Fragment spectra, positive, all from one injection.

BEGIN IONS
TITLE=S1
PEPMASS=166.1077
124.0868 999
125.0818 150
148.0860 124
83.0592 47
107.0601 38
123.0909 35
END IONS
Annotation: Not annotated. RT = 9.7 min

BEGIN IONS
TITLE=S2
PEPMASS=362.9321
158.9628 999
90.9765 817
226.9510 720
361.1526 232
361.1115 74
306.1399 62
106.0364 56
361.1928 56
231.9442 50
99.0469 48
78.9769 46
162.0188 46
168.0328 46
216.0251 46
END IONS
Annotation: Likely inorganic or metal-containing ion. Estimated probability 0.80. RT = 9.9 min

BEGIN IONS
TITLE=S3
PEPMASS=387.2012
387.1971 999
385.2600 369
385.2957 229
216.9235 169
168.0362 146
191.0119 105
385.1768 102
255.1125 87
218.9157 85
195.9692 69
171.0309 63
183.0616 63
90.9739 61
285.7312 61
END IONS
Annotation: Not annotated. RT = 9.7 min

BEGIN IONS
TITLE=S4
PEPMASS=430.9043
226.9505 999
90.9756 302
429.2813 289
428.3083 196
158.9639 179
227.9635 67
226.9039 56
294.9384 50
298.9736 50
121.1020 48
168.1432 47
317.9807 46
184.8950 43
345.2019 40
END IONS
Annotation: Likely inorganic or metal-containing ion. A better scan would help confirm this. Estimated probability 0.63. RT = 10.0 min

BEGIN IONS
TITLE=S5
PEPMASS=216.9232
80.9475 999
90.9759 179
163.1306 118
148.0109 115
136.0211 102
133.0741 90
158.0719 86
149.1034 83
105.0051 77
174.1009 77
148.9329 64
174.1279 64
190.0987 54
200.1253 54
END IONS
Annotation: Tentative composition C5H4Cl3O3+. A better scan would help confirm this. RT = 9.6 min

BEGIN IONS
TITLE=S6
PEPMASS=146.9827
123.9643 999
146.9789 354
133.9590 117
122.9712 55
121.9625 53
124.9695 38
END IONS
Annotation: Likely inorganic or metal-containing ion. Estimated probability 0.80. RT = 10.0 min

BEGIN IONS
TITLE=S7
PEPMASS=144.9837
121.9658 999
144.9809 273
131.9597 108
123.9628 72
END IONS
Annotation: Tentative composition C5H2N2NaS+. A better scan would help confirm this. Some main peaks are unassigned, so the spectrum may be mixed. RT = 9.7 min

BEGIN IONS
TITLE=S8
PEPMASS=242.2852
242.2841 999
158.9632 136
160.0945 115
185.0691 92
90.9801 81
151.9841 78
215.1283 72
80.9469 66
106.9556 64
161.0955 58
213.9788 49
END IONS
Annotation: Tentative composition C16H36N+. RT = 9.9 min

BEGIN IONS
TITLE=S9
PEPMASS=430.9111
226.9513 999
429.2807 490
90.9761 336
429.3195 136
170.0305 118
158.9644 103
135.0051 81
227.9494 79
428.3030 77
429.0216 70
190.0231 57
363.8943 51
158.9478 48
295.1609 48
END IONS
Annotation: Likely inorganic or metal-containing ion. A better scan would help confirm this. Estimated probability 0.56. RT = 9.7 min

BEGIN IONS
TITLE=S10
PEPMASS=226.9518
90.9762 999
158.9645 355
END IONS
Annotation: Probably not a sample metabolite as such: salt cluster ion, C3H3O6Na4+. Estimated probability 0.97. RT = 9.9 min

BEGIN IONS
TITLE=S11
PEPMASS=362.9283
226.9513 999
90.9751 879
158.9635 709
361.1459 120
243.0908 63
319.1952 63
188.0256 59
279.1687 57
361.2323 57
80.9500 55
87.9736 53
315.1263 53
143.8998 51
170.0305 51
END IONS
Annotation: Likely inorganic or metal-containing ion. Estimated probability 0.80. RT = 10.0 min

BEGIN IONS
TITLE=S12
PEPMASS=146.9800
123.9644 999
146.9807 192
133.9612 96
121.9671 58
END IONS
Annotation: Likely inorganic or metal-containing ion. Estimated probability 0.80. RT = 9.5 min

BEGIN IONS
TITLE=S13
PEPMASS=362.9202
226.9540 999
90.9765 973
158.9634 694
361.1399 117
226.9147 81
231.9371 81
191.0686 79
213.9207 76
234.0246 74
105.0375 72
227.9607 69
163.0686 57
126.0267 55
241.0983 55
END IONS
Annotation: Likely inorganic or metal-containing ion. Estimated probability 0.80. RT = 9.5 min

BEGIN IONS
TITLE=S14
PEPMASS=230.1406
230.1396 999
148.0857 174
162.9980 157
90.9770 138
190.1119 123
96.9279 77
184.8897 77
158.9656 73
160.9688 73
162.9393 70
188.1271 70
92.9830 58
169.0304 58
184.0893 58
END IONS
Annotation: Tentative composition C12H16N5+. This ion alone may not settle the call. RT = 10.0 min

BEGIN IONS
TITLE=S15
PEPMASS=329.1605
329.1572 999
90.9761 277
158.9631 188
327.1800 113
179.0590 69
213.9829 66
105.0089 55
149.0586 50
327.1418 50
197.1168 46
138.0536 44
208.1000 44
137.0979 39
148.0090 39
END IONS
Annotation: Neutral losses: C5H8O4 to 197.1168. RT = 10.1 min

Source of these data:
MS platform: impact
Run type: standard
Method: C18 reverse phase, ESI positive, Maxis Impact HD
Title: Malawi Legume Study
Tags: Stool, metabolomics
Repository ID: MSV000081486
